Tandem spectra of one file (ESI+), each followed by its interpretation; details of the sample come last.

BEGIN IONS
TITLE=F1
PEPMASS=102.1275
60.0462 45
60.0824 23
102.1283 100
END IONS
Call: Tentative composition C6H16N+. tR 8.6 min.

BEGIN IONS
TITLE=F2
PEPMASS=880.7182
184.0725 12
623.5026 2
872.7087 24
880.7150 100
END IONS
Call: Tentative composition C52H99NO7P+. tR 9.1 min.

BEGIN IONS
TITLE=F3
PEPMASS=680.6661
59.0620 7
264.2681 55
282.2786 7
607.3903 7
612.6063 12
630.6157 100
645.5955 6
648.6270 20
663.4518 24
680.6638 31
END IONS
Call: Mass differences fit C5H8 to 612.6063. Candidate ion formulas, none certain: C42H86N3O3+ 0.33. tR 8.6 min.

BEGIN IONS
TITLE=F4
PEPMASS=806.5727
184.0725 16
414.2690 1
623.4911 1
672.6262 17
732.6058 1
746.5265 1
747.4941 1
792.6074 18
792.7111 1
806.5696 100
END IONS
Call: Tentative composition C46H81NO8P+. A better scan would help confirm this. tR 8.9 min.

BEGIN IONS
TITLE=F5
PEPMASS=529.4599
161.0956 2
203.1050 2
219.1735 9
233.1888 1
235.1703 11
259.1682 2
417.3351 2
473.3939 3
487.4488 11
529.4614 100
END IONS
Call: Tentative composition C35H61O3+. tR 9.0 min.
Chance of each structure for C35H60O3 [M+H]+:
- CCCCCCCCCCCCCCCCCCOC(=O)C=Cc1cc(C(C)(C)C)c(O)c(C(C)(C)C)c1, p=0.12
- not listed, p=0.88
Assigned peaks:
- 161.0956 = C11H13O+
- 203.1050 = C13H15O2+
- 219.1735 = C15H23O+
- 233.1888 = C16H25O+
- 235.1703 = C15H23O2+
- 259.1682 = C17H23O2+
- 417.3351 = C27H45O3+
- 487.4488 = C33H59O2+ (loss of C2H2O)
- 529.4614 = C35H61O3+ (precursor)

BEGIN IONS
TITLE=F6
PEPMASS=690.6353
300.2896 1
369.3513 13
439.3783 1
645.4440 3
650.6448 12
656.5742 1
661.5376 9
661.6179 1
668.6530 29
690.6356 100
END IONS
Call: Likely inorganic or metal-containing ion. tR 8.8 min.

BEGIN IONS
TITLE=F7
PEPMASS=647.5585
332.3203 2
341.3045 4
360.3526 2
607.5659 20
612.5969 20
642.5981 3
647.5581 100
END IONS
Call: Tentative composition C39H76NaO5+. tR 8.9 min.
Assigned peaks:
- 341.3045 = C21H41O3+
- 647.5581 = C39H76NaO5+ (precursor)

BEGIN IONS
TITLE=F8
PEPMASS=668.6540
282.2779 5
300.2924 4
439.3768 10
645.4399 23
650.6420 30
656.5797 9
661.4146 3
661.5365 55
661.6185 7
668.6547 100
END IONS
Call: Composition C42H86NO4+; not identified further. A better scan would help confirm this. tR 8.8 min.

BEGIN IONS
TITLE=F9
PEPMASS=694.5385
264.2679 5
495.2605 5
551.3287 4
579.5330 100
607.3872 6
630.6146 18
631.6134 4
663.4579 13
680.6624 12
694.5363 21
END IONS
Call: Composition C37H77NO8P+; not identified further. A better scan would help confirm this. tR 8.6 min.

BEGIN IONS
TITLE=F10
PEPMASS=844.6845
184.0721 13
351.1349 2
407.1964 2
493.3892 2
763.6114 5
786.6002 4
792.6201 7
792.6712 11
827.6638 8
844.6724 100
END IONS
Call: Tentatively the lipid PC 40:1 (C48H94NO8P, [M+H]+). A better scan would help confirm this. tR 8.6 min.
Assigned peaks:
- 184.0721 = C5H15NO4P+
- 407.1964 = C22H32O5P+
- 493.3892 = C30H53O5+
- 786.6002 = C44H85NO8P+ (loss of C4H10)
- 792.6201 = C47H87NO6P+ (loss of CH8O2)
- 844.6724 = C48H95NO8P+ (precursor)

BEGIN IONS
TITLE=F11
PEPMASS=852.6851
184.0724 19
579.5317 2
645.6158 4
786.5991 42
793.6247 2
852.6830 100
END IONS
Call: Tentative composition C50H95NO7P+. tR 8.6 min.

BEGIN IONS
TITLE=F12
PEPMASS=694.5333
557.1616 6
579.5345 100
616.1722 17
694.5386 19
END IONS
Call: Composition C37H77NO8P+; not identified further. A better scan would help confirm this. tR 9.5 min.

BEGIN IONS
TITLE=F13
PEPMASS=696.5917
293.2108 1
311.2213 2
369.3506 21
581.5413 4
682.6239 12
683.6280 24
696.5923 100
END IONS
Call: Tentative composition C45H78NO4+. A better scan would help confirm this. tR 9.3 min.

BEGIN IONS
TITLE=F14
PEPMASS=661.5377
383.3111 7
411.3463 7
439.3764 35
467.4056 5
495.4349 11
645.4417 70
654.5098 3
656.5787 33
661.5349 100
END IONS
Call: Composition C39H74NaO6+; not identified further. tR 8.8 min.

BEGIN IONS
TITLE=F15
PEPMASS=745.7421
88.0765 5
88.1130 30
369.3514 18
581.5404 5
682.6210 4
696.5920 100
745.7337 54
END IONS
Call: Low-mass fragments fit 88.1130 C5H14N+, 88.0765 C4H10NO+. tR 9.3 min.

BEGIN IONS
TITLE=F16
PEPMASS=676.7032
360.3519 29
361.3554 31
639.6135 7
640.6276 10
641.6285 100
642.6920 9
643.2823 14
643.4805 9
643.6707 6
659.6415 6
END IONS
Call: Likely inorganic or metal-containing ion. tR 9.3 min.

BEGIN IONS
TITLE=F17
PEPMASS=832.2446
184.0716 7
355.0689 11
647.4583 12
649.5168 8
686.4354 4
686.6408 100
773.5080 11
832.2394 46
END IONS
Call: Likely siloxane background ion. A better scan would help confirm this. tR 9.1 min.

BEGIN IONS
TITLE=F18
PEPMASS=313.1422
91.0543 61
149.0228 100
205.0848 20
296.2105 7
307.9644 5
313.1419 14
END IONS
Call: Likely Benzyl butyl phthalate, CCCCOC(=O)c1ccccc1C(=O)OCc1ccccc1 or a close isomer (C19H20O4, [M+H]+). A better scan would help confirm this. tR 8.7 min.
Chance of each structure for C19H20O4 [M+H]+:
- Benzyl butyl phthalate, CCCCOC(=O)c1ccccc1C(=O)OCc1ccccc1, p=0.72
- not listed, p=0.28
Assigned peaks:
- 91.0543 = C7H7+
- 149.0228 = C8H5O3+
- 205.0848 = C12H13O3+
- 313.1419 = C19H21O4+ (precursor)

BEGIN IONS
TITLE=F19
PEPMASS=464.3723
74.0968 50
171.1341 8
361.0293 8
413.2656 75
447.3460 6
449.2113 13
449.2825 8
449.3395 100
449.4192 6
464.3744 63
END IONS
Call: Tentative composition C28H50NO4+. A better scan would help confirm this. Some main peaks are unassigned, so the spectrum may be mixed. tR 8.9 min.

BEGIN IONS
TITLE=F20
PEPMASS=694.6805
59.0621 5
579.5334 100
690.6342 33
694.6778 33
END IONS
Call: Likely inorganic or metal-containing ion. tR 8.8 min.

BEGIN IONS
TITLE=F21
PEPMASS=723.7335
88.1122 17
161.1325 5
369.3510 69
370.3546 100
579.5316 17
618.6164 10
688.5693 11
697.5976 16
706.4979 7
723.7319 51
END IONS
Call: Low-mass fragments fit 161.1325 C12H17+, 88.1122 C5H14N+. Candidate ion formulas, none certain: C46H95N2O3+ 0.34. tR 8.8 min.

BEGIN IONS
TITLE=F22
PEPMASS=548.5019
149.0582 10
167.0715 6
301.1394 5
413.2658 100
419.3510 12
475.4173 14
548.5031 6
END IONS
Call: Composition C35H66NO3+; not identified further. A better scan would help confirm this. Some main peaks are unassigned, so the spectrum may be mixed. tR 8.6 min.

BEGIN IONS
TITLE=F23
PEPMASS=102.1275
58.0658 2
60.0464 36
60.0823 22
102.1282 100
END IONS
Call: Tentative composition C6H16N+. tR 9.5 min.

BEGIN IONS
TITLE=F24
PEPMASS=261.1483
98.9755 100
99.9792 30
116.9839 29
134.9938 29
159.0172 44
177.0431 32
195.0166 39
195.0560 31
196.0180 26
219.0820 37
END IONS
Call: Tentative composition C16H21O3+. This ion alone may not settle the call. Some main peaks are unassigned, so the spectrum may be mixed. tR 9.0 min.

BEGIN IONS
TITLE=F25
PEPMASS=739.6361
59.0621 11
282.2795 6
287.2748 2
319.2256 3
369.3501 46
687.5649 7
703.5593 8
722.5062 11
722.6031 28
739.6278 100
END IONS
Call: Tentative composition C47H83N2O4+. This ion alone may not settle the call. tR 8.6 min.
Assigned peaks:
- 282.2795 = C18H36NO+
- 287.2748 = C21H35+
- 319.2256 = C20H31O3+
- 369.3501 = C27H45+
- 722.6031 = C47H80NO4+ (loss of NH3)
- 739.6278 = C47H83N2O4+ (precursor)

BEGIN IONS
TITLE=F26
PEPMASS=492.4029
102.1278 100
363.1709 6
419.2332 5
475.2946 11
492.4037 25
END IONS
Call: Tentative composition C30H54NO4+. A better scan would help confirm this. tR 8.9 min.

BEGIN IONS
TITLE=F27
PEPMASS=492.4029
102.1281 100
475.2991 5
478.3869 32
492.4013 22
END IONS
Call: Tentative composition C30H54NO4+. tR 9.5 min.
Assigned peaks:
- 102.1281 = C6H16N+
- 478.3869 = C29H52NO4+ (loss of CH2)
- 492.4013 = C30H54NO4+ (precursor)

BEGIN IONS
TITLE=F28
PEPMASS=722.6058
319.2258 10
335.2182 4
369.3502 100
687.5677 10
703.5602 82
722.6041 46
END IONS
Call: Likely formula C47H76O4 ([M+NH4]+, ion C47H80NO4+). Class: Steroids and steroid derivatives. tR 8.6 min.
Assigned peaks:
- 319.2258 = C20H31O3+
- 369.3502 = C27H45+
- 687.5677 = C47H75O3+ (loss of H2O + NH3)
- 722.6041 = C47H80NO4+ (precursor)

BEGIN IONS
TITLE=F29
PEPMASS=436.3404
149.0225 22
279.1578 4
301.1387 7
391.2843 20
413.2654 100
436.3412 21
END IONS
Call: Composition C26H46NO4+; not identified further. A better scan would help confirm this. Some main peaks are unassigned, so the spectrum may be mixed. tR 9.5 min.

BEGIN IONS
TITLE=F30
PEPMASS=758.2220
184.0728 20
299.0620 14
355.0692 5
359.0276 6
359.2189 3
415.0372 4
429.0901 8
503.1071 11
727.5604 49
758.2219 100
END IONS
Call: Likely siloxane background ion. A better scan would help confirm this. tR 8.6 min.

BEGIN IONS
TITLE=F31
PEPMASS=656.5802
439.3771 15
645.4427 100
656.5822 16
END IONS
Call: Composition C39H78NO6+; not identified further. Some main peaks are unassigned, so the spectrum may be mixed. tR 8.8 min.

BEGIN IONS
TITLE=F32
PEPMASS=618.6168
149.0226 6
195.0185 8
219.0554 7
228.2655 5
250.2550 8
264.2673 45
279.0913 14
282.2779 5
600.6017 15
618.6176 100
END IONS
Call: Tentative composition C41H80NO2+. A better scan would help confirm this. tR 8.8 min.

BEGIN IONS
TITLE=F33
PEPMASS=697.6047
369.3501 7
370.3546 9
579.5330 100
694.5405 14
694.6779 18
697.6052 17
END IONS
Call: Likely inorganic or metal-containing ion. tR 8.8 min.

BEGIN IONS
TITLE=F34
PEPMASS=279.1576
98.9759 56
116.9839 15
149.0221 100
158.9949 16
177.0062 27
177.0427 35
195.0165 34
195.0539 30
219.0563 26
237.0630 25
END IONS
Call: Likely formula C16H22O4 ([M+H]+, ion C16H23O4+). Some main peaks are unassigned, so the spectrum may be mixed. tR 9.5 min.

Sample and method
Species: Mus musculus
Study design: Mouse dams were fed control, Mediterranean or Western high-fat diets, with or without bisphenol A, before and during pregnancy and lactation. Offspring were weaned onto control diet and their plasma was profiled by untargeted LC-MS at 10 months. The study asks whether prenatal diet affects metabolic programming.
Time: 10 months
Treatment: maternal Western high-fat diet, no BPA
Material: plasma
Study: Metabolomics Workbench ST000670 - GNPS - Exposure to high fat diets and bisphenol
